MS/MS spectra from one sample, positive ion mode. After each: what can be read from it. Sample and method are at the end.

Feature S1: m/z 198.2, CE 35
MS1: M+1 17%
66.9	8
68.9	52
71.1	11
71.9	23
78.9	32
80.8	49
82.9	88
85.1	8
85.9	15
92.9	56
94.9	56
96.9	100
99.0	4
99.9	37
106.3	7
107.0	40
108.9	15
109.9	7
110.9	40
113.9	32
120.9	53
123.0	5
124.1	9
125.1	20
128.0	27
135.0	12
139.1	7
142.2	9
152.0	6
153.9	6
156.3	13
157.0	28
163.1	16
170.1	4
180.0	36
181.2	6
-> Tentative composition C12H24NO+. The call may need more than this one scan. It comes off at 5.7 min.

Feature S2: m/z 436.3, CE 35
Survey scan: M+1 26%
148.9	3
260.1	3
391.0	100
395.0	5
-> Tentative composition C26H46NO4+. The call may need more than this one scan. It comes off at 6.8 min.

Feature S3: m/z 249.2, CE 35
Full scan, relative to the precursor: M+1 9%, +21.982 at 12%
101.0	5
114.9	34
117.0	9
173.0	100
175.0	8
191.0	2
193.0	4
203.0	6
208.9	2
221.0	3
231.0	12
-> Tentative composition C13H29O4+. The call may need more than this one scan. It comes off at 6.2 min.

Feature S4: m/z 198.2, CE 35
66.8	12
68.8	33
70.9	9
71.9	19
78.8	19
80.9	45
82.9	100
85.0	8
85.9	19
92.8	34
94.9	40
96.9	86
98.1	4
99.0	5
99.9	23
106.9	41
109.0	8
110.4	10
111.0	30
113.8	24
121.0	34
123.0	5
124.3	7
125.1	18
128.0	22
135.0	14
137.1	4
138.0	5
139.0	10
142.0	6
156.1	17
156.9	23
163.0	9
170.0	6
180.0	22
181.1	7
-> Tentative composition C12H24NO+. The call may need more than this one scan. It comes off at 6.2 min.

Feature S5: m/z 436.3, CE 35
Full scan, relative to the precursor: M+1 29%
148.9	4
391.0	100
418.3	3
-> Tentative composition C26H46NO4+. The call may need more than this one scan. It comes off at 6.3 min.

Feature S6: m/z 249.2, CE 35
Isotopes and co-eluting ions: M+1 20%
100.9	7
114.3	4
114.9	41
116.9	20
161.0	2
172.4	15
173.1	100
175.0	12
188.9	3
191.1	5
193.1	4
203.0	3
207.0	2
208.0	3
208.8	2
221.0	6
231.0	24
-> Tentative composition C13H29O4+. The call may need more than this one scan. It comes off at 7.2 min.

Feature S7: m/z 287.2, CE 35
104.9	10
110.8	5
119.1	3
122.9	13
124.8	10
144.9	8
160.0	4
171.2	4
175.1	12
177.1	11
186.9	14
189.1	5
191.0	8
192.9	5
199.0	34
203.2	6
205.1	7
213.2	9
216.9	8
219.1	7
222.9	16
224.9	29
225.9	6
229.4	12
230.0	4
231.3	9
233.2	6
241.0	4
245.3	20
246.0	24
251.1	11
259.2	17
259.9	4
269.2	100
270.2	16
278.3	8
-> Tentative composition C16H31O4+. The call may need more than this one scan. It comes off at 6.1 min.

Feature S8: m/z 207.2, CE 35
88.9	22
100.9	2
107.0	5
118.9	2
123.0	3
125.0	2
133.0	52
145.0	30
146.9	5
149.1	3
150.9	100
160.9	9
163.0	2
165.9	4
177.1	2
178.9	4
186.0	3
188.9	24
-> Tentative composition C10H23O4+. The call may need more than this one scan. It comes off at 5.7 min.

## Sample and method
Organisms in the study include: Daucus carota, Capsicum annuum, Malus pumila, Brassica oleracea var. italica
Acquired on: LTQ-FT (Thermo Fisher Scientific)
Sample metadata: isolate: KDRI2022_SE62_KP008; organism: Capsicum annuum; tissue: fruit
Project: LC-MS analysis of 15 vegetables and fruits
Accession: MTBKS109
